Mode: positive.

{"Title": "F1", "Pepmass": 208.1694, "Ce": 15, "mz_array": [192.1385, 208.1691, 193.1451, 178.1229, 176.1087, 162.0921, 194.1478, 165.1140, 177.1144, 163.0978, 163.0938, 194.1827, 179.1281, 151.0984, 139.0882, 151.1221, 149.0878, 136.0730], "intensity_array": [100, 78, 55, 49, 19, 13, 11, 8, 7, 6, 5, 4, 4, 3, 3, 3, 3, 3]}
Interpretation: Best ion formula, uncertain: C13H22NO+. RT = 19.1 min.
Peak formulas, by exact mass: 178.1229 C11H16NO+ | 192.1385 C12H18NO+ | 193.1451 C12H19NO+• | 208.1691 precursor
Structure candidates for C13H21NO [M+H]+, most likely first: CC(C)(C)c1ccc(O)c(C(C)(C)C)n1 (in silico) (0.13) | none of these (0.87)

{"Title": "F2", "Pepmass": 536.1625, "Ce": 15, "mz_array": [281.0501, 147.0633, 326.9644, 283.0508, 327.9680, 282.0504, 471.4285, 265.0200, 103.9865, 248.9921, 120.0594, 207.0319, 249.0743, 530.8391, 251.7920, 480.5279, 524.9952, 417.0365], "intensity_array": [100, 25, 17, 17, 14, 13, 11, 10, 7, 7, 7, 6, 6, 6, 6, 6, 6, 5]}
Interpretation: Likely siloxane background ion. This scan alone may not settle the call. RT = 19.5 min

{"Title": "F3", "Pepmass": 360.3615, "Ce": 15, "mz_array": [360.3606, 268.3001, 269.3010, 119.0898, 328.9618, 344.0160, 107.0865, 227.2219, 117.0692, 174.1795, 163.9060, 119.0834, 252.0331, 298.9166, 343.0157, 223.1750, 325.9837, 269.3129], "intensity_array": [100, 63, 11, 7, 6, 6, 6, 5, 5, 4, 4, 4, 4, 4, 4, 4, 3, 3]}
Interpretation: [M]+ of C25H46N; a weak lead is Cetalkonium, CCCCCCCCCCCCCCCC[N+](C)(C)Cc1ccccc1 or something close to it. RT = 19.8 min.
Peak formulas, by exact mass: 107.0865 C8H11+ | 117.0692 C9H9+ | 268.3001 C18H38N+ | 360.3606 precursor
Structure candidates for C25H46N [M]+, most likely first: Cetalkonium, CCCCCCCCCCCCCCCC[N+](C)(C)Cc1ccccc1 (0.61) | benzyl-diethyl-tetradecylazanium, CCCCCCCCCCCCCC[N+](CC)(CC)Cc1ccccc1 (0.04) | none of these (0.35)

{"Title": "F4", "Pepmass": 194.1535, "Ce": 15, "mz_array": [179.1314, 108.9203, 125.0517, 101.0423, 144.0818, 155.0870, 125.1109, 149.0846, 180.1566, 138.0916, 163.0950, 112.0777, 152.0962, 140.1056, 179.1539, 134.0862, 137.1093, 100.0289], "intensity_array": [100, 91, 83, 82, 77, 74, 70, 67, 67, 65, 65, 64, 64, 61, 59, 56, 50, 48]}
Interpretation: Best ion formula, uncertain: C12H20NO+. Some main peaks are unassigned, so the spectrum may be mixed. RT = 19.8 min

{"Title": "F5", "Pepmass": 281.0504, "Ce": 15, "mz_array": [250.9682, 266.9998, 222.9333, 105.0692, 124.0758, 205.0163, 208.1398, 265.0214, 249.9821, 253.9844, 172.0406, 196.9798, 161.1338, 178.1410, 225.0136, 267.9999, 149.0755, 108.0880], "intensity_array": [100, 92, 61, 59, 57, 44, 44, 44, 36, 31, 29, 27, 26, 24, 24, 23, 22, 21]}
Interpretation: Unknown. RT = 19.1 min

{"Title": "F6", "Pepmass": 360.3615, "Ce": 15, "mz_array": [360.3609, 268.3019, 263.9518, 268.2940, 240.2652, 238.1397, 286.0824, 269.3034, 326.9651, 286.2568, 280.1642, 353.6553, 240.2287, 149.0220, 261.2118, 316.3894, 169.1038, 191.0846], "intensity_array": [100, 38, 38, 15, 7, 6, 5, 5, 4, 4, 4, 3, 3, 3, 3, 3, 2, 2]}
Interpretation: [M]+ of C25H46N; a weak lead is Cetalkonium, CCCCCCCCCCCCCCCC[N+](C)(C)Cc1ccccc1 or something close to it. RT = 19.2 min

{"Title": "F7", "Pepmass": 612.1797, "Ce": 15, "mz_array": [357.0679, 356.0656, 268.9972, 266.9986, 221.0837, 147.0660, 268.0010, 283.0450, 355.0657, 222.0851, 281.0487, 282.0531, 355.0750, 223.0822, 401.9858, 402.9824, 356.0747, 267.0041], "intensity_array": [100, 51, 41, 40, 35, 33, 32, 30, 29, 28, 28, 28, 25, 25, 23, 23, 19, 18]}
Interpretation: Likely siloxane background ion. This scan alone may not settle the call. RT = 19.4 min

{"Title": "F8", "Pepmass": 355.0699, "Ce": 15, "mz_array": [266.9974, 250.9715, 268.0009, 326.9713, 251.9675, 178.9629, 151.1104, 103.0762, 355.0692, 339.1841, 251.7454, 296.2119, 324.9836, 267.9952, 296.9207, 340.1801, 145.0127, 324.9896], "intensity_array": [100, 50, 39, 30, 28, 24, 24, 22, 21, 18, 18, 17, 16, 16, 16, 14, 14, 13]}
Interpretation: Small ions: 103.0762 C5H11O2+. RT = 19.3 min

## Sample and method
MS platform: Waters SYNAPT G2-S
